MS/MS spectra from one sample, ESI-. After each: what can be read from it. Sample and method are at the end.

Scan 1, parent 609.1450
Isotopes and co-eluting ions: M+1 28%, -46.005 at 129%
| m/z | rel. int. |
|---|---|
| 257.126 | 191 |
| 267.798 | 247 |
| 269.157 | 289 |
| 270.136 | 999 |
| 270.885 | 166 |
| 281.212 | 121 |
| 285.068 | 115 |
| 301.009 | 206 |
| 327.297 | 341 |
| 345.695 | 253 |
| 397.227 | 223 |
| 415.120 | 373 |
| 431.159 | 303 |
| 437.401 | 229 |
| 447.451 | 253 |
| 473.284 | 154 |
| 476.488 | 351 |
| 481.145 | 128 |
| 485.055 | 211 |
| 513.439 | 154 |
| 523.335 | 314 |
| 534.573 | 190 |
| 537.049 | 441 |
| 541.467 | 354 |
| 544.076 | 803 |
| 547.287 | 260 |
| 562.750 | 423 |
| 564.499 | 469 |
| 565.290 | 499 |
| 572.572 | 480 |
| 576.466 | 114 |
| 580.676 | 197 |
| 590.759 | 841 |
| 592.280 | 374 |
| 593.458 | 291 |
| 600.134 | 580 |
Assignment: The ion is C27H29O16-. A better scan would help confirm this. Some main peaks are unassigned, so the spectrum may be mixed. RT 70.9 min. CE 35.

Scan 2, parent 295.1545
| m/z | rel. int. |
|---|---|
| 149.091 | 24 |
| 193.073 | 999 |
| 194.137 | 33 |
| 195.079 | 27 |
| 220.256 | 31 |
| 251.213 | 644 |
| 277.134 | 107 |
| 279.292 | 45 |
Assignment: Tentative composition C16H23O5-. Some main peaks are unassigned, so the spectrum may be mixed. The spectrum may be mixed. RT 71.0 min. CE 35.

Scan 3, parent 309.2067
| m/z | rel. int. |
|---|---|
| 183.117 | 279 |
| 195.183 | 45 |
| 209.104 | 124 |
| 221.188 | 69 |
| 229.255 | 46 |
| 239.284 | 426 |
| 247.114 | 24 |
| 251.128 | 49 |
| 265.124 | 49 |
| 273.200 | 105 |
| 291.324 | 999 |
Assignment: The ion is C18H29O4-. A better scan would help confirm this. Some main peaks are unassigned, so the spectrum may be mixed. RT 71.1 min. CE 35.

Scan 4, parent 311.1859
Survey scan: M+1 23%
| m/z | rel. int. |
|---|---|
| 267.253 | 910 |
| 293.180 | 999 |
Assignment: Tentative composition C17H27O5-. Some main peaks are unassigned, so the spectrum may be mixed. RT 71.1 min. CE 35.

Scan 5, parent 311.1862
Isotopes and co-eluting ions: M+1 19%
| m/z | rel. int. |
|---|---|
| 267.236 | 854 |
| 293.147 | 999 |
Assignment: Tentative composition C17H27O5-. A better scan would help confirm this. Some main peaks are unassigned, so the spectrum may be mixed. RT 71.2 min. CE 35.

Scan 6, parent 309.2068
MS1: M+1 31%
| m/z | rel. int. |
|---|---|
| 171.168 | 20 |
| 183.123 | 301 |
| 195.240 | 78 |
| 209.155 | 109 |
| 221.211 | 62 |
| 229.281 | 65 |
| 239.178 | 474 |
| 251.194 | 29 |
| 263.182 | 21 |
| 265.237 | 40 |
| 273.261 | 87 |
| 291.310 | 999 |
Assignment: The ion is C18H29O4-. A better scan would help confirm this. Some main peaks are unassigned, so the spectrum may be mixed. RT 71.2 min. CE 35.

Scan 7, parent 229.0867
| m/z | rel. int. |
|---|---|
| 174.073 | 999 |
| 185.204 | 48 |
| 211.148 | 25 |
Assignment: Tentative composition C14H13O3-. Some main peaks are unassigned, so the spectrum may be mixed. RT 71.3 min. CE 35.

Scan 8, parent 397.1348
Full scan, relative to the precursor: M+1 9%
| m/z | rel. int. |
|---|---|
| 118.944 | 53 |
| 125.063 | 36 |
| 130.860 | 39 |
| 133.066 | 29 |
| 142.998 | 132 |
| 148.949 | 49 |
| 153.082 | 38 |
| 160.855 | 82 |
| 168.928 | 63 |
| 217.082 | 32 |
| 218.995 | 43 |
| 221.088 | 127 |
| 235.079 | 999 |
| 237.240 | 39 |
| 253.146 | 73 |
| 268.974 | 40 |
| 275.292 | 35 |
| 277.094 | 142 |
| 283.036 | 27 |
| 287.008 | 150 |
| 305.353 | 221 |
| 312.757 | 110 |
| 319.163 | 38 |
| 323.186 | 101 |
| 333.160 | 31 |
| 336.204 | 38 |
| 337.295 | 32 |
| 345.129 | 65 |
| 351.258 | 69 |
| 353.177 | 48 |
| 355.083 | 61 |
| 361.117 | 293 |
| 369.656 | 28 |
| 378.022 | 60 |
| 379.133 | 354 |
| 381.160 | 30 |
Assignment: Tentative composition C15H25O12-. Some main peaks are unassigned, so the spectrum may be mixed. RT 71.8 min. CE 35.

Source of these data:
Listed for the study as a whole: Petroselinum crispum, blank sample
Mass spectrometer: LTQ-FT (Thermo Fisher Scientific)
Sample metadata: organism: Petroselinum crispum; cultivar: Paramount; tissue: shoot
Study: LC-MS analysis of parsley
